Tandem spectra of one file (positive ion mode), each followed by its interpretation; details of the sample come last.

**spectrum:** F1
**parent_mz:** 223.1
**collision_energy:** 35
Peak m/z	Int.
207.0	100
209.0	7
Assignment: Likely siloxane background ion. This scan alone may not settle the call. Elutes at 27.6 min.

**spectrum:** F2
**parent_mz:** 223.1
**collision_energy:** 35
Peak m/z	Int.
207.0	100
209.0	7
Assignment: Likely siloxane background ion. Elutes at 27.8 min.

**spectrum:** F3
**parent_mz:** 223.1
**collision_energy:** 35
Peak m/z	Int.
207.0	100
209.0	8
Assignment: Likely siloxane background ion. This scan alone may not settle the call. Elutes at 27.6 min.

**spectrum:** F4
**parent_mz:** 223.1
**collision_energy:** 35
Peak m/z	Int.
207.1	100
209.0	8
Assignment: Likely siloxane background ion. This scan alone may not settle the call. Elutes at 27.5 min.

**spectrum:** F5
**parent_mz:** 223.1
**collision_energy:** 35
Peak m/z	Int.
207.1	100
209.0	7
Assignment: Likely siloxane background ion. This scan alone may not settle the call. Elutes at 27.6 min.

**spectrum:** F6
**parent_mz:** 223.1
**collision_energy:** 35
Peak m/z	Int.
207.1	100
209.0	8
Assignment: Likely siloxane background ion. This scan alone may not settle the call. Elutes at 28.8 min.

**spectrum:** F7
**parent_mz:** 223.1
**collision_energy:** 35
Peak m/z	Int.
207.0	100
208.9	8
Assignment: Likely siloxane background ion. This scan alone may not settle the call. Elutes at 28.8 min.

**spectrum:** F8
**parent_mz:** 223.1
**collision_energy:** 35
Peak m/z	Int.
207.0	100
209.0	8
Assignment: Likely siloxane background ion. This scan alone may not settle the call. The spectrum may be mixed. Elutes at 28.7 min.

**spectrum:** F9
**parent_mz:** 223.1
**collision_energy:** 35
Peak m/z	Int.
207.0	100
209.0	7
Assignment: Likely siloxane background ion. This scan alone may not settle the call. The spectrum may be mixed. Elutes at 27.8 min.

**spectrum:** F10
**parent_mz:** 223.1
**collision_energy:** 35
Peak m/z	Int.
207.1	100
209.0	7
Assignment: Likely siloxane background ion. This scan alone may not settle the call. Elutes at 28.9 min.

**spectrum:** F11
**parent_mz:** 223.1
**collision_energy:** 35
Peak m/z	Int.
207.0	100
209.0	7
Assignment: Likely siloxane background ion. This scan alone may not settle the call. Elutes at 27.7 min.

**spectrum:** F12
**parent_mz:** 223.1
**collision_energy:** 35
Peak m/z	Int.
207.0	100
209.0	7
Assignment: Likely siloxane background ion. This scan alone may not settle the call. Elutes at 27.6 min.

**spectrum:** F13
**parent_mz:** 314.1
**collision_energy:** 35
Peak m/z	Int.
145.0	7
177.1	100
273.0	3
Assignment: Tentative composition C18H20NO4+. Elutes at 28.0 min.

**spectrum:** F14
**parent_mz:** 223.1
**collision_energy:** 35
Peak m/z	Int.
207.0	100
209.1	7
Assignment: Likely siloxane background ion. This scan alone may not settle the call. The spectrum may be mixed. Elutes at 27.7 min.

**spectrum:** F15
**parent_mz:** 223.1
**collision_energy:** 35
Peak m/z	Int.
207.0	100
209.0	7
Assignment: Likely siloxane background ion. This scan alone may not settle the call. Elutes at 28.8 min.

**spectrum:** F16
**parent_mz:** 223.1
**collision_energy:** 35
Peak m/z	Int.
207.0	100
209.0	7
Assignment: Likely siloxane background ion. This scan alone may not settle the call. Elutes at 27.8 min.

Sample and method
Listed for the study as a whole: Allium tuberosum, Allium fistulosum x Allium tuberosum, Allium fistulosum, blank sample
Instrument: LTQ-FT (Thermo Fisher Scientific)
This injection: tissue: leaf; cultivar: Nissatonegi; organism: Allium fistulosum
Project: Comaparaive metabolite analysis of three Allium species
